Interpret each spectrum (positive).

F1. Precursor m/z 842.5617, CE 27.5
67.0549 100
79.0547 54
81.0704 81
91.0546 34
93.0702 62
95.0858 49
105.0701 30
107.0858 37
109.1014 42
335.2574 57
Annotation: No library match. No formula scored well. Fragments with one fitting formula: 109.1014 C8H13+, 107.0858 C8H11+, 105.0701 C8H9+, 95.0858 C7H11+, 93.0702 C7H9+, 91.0546 C7H7+, 81.0704 C6H9+, 79.0547 C6H7+. Often a marker: 91.0546 (benzyl or tropylium); isomers are possible.

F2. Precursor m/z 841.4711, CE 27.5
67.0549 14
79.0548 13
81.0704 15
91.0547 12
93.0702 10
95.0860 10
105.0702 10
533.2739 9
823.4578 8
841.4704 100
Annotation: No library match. No formula scored well. Fragments with one fitting formula: 105.0702 C8H9+, 95.0860 C7H11+, 93.0702 C7H9+, 91.0547 C7H7+, 81.0704 C6H9+, 79.0548 C6H7+. Often a marker: 91.0547 (benzyl or tropylium); isomers are possible.

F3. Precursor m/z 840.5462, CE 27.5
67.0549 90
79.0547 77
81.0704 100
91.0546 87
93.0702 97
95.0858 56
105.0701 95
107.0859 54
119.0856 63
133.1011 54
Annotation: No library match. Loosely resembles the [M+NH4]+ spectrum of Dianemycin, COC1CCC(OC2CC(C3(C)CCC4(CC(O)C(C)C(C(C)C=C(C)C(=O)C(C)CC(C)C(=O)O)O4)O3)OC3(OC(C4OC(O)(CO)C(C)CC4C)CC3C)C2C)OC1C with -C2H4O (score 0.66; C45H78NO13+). No formula scored well. Fragments with one fitting formula: 133.1011 C10H13+, 119.0856 C9H11+, 107.0859 C8H11+, 105.0701 C8H9+, 95.0858 C7H11+, 93.0702 C7H9+, 91.0546 C7H7+, 81.0704 C6H9+, 79.0547 C6H7+. Often a marker: 91.0546 (benzyl or tropylium); isomers are possible.

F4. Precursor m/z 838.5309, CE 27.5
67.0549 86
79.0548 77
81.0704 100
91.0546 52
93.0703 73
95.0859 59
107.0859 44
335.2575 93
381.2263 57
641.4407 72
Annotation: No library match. No formula scored well. Fragments with one fitting formula: 107.0859 C8H11+, 95.0859 C7H11+, 93.0703 C7H9+, 91.0546 C7H7+, 81.0704 C6H9+, 79.0548 C6H7+. Often a marker: 91.0546 (benzyl or tropylium); isomers are possible.

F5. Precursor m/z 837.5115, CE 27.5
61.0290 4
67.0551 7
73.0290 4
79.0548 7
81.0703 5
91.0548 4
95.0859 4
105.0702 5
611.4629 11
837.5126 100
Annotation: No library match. No formula scored well. Fragments with one fitting formula: 105.0702 C8H9+, 95.0859 C7H11+, 91.0548 C7H7+, 81.0703 C6H9+, 79.0548 C6H7+, 61.0290 C2H5O2+. Often a marker: 91.0548 (benzyl or tropylium); isomers are possible.

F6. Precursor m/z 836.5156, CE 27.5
67.0550 69 C5H7+
79.0548 70 C6H7+
81.0704 85 C6H9+
91.0546 61 C7H7+
93.0703 46 C7H9+
95.0496 57 C6H7O+
105.0702 61 C8H9+
109.0654 54 C7H9O+
291.1945 47
639.4238 100 C39H59O7+
Annotation: C45H74NO13+; most likely C45H70O13 as [M+NH4]+. No structure assigned.

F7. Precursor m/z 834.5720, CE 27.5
67.0549 92 C5H7+
79.0548 81 C6H7+
81.0704 93 C6H9+
91.0545 80 C7H7+
93.0703 86 C7H9+
95.0859 77 C7H11+
105.0701 45 C8H9+
119.0855 45 C9H11+
131.0853 40 C10H11+
335.2579 100 C21H35O3+
Annotation: Best ion formula, uncertain: C47H80NO11+.

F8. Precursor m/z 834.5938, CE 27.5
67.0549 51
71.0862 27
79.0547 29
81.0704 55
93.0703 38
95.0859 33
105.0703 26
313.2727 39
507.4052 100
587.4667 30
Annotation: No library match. No formula scored well. Fragments with one fitting formula: 105.0703 C8H9+, 95.0859 C7H11+, 93.0703 C7H9+, 81.0704 C6H9+, 79.0547 C6H7+.

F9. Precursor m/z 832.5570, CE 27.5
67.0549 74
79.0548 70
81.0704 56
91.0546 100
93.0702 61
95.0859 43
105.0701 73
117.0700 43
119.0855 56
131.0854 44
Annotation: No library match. No formula scored well. Fragments with one fitting formula: 131.0854 C10H11+, 119.0855 C9H11+, 117.0700 C9H9+, 105.0701 C8H9+, 95.0859 C7H11+, 93.0702 C7H9+, 91.0546 C7H7+, 81.0704 C6H9+, 79.0548 C6H7+. Often a marker: 91.0546 (benzyl or tropylium); isomers are possible.

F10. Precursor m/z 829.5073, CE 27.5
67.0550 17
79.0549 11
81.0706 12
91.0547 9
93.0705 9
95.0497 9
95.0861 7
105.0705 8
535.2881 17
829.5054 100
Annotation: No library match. No formula scored well. Fragments with one fitting formula: 105.0705 C8H9+, 95.0861 C7H11+, 95.0497 C6H7O+, 91.0547 C7H7+. Often a marker: 91.0547 (benzyl or tropylium); isomers are possible.

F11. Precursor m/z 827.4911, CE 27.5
67.0550 22 C5H7+
69.0705 8 C5H9+
79.0548 16 C6H7+
81.0705 21 C6H9+
91.0547 11 C7H7+
93.0703 15 C7H9+
95.0859 14 C7H11+
105.0703 9 C8H9+
107.0860 10 C8H11+
827.4899 100 C45H72NaO12+ (precursor)
Annotation: C45H72NaO12+; most likely C45H72O12 as [M+Na]+. No structure assigned.

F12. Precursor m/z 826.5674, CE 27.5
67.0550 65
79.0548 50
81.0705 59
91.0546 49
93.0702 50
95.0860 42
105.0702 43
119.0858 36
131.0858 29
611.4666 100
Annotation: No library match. No formula scored well. Fragments with one fitting formula: 131.0858 C10H11+, 119.0858 C9H11+, 105.0702 C8H9+, 95.0860 C7H11+, 93.0702 C7H9+, 91.0546 C7H7+, 81.0705 C6H9+, 79.0548 C6H7+. Often a marker: 91.0546 (benzyl or tropylium); isomers are possible.

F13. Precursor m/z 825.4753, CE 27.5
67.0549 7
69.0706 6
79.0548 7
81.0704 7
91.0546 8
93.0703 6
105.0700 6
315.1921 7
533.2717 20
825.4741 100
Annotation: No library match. No formula scored well. Fragments with one fitting formula: 105.0700 C8H9+, 93.0703 C7H9+, 91.0546 C7H7+, 81.0704 C6H9+, 79.0548 C6H7+. Often a marker: 91.0546 (benzyl or tropylium); isomers are possible.

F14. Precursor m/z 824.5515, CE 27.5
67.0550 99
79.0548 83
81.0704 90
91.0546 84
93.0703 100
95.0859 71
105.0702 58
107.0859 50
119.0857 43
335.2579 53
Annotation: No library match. No formula scored well. Fragments with one fitting formula: 119.0857 C9H11+, 107.0859 C8H11+, 105.0702 C8H9+, 95.0859 C7H11+, 93.0703 C7H9+, 91.0546 C7H7+, 81.0704 C6H9+, 79.0548 C6H7+. Often a marker: 91.0546 (benzyl or tropylium); isomers are possible.

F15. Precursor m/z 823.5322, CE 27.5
61.0293 8 C2H5O2+
67.0550 6 C5H7+
73.0292 6 C3H5O2+
79.0549 6 C6H7+
91.0549 5 C7H7+
93.0706 5 C7H9+
97.0290 6 C5H5O2+
519.2939 5
545.3098 8
823.5320 100 C47H76NaO10+ (precursor)
Annotation: Best ion formula, uncertain: C47H76NaO10+.

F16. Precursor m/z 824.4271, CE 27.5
67.0549 67 C5H7+
79.0547 75 C6H7+
81.0340 73 C5H5O+
81.0703 46 C6H9+
91.0547 58 C7H7+
93.0703 71 C7H9+
135.1167 45 C10H15+
255.1586 56 C14H23O4+
447.2733 100 C26H39O6+
465.2843 100 C26H41O7+
Annotation: C38H66NO18+; most likely C38H62O18 as [M+NH4]+. No structure assigned.

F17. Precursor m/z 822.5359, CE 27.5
67.0549 67 C5H7+
69.0705 39 C5H9+
79.0547 54 C6H7+
81.0703 57 C6H9+
93.0702 53 C7H9+
95.0858 40 C7H11+
291.1948 97 C18H27O3+
335.2572 80 C21H35O3+
365.2316 42 C21H33O5+
625.4449 100 C39H61O6+
Annotation: C45H76NO12+; most likely C45H72O12 as [M+NH4]+. No structure assigned.

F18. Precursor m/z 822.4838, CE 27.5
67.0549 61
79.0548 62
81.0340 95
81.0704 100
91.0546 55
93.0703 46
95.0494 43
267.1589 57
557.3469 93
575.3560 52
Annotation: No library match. No formula scored well. Fragments with one fitting formula: 95.0494 C6H7O+, 93.0703 C7H9+, 91.0546 C7H7+, 81.0704 C6H9+, 81.0340 C5H5O+, 79.0548 C6H7+. Often a marker: 91.0546 (benzyl or tropylium); isomers are possible.

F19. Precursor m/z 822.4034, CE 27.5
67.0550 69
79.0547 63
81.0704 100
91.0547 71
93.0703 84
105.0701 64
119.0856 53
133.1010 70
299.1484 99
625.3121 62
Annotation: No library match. No formula scored well. Fragments with one fitting formula: 133.1010 C10H13+, 119.0856 C9H11+, 105.0701 C8H9+, 93.0703 C7H9+, 91.0547 C7H7+, 81.0704 C6H9+, 79.0547 C6H7+. Often a marker: 91.0547 (benzyl or tropylium); isomers are possible.

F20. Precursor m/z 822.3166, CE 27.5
85.0290 22 C4H5O2+
131.0492 23 C9H7O+
137.0596 100 C8H9O2+
151.0753 29 C9H11O2+
161.0595 47 C10H9O2+
163.0751 26 C10H11O2+
175.0753 23 C11H11O2+
177.0908 76 C11H13O2+
189.0912 23 C12H13O2+
219.1019 20 C13H15O3+
Annotation: Best ion formula, uncertain: C39H52NO18+.

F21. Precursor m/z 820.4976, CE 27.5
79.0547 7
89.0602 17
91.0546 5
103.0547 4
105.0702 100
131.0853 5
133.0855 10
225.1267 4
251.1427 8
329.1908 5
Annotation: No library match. No formula scored well. Fragments with one fitting formula: 131.0853 C10H11+, 105.0702 C8H9+, 89.0602 C4H9O2+, 79.0547 C6H7+. Often a marker: 89.0602 (polyethylene glycol unit); isomers are possible.

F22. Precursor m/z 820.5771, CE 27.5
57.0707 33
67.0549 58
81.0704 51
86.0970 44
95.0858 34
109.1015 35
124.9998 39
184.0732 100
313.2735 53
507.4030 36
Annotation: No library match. No formula scored well. Fragments with one fitting formula: 109.1015 C8H13+, 95.0858 C7H11+, 86.0970 C5H12N+, 81.0704 C6H9+.

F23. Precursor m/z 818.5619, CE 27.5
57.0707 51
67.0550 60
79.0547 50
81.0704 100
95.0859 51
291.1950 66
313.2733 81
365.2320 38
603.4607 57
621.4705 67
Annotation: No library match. No formula scored well. Fragments with one fitting formula: 95.0859 C7H11+, 81.0704 C6H9+, 79.0547 C6H7+.

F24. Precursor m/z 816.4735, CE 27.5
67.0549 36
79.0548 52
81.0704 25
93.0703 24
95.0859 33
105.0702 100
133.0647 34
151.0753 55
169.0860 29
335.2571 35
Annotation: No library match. No formula scored well. Fragments with one fitting formula: 105.0702 C8H9+, 95.0859 C7H11+, 93.0703 C7H9+, 81.0704 C6H9+, 79.0548 C6H7+.

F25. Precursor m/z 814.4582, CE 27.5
67.0549 56 C5H7+
79.0548 88 C6H7+
81.0341 57 C5H5O+
81.0704 100 C6H9+
85.0290 58 C4H5O2+
91.0546 88 C7H7+
93.0703 56 C7H9+
105.0702 80 C8H9+
117.0701 44 C9H9+
129.0700 57 C10H9+
Annotation: C41H68NO15+; most likely C41H64O15 as [M+NH4]+. No structure assigned.

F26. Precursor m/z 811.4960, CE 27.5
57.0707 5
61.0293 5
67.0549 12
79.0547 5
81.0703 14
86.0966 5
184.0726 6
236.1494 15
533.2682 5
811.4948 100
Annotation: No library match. No formula scored well. Fragments with one fitting formula: 86.0966 C5H12N+, 81.0703 C6H9+, 79.0547 C6H7+.

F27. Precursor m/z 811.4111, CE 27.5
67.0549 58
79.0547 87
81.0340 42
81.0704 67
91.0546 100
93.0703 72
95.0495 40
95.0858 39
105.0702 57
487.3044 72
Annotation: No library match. No formula scored well. Neutral losses: C12H20O10 to 487.3044. Fragments with one fitting formula: 105.0702 C8H9+, 95.0858 C7H11+, 95.0495 C6H7O+, 93.0703 C7H9+, 91.0546 C7H7+, 81.0704 C6H9+, 81.0340 C5H5O+, 79.0547 C6H7+. Often a marker: 91.0546 (benzyl or tropylium); isomers are possible.

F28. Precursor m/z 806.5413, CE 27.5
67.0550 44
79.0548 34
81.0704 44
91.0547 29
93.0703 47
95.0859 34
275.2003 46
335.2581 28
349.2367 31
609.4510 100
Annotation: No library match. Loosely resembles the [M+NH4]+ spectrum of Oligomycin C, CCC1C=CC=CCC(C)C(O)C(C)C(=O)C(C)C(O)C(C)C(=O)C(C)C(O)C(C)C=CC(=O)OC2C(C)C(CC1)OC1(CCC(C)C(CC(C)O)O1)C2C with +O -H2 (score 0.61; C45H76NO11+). No formula scored well. Fragments with one fitting formula: 95.0859 C7H11+, 93.0703 C7H9+, 91.0547 C7H7+, 81.0704 C6H9+, 79.0548 C6H7+. Often a marker: 91.0547 (benzyl or tropylium); isomers are possible.

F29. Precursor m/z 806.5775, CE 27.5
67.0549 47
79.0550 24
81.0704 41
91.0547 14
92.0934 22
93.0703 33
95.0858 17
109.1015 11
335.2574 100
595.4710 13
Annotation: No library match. No formula scored well. Fragments with one fitting formula: 109.1015 C8H13+, 95.0858 C7H11+, 93.0703 C7H9+, 91.0547 C7H7+, 81.0704 C6H9+.

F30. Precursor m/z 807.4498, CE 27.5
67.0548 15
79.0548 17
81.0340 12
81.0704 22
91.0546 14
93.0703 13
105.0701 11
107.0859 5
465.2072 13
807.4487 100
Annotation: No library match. No formula scored well. Fragments with one fitting formula: 107.0859 C8H11+, 105.0701 C8H9+, 93.0703 C7H9+, 91.0546 C7H7+, 81.0704 C6H9+, 81.0340 C5H5O+, 79.0548 C6H7+, 67.0548 C5H7+. Often a marker: 91.0546 (benzyl or tropylium); isomers are possible.

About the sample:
Species named by the depositors: Alsophila spinulosa
Instrument: Q Exactive
Data set: Reference metabolome of Alsophila spinulosa, several tissues, redundant spectra removed
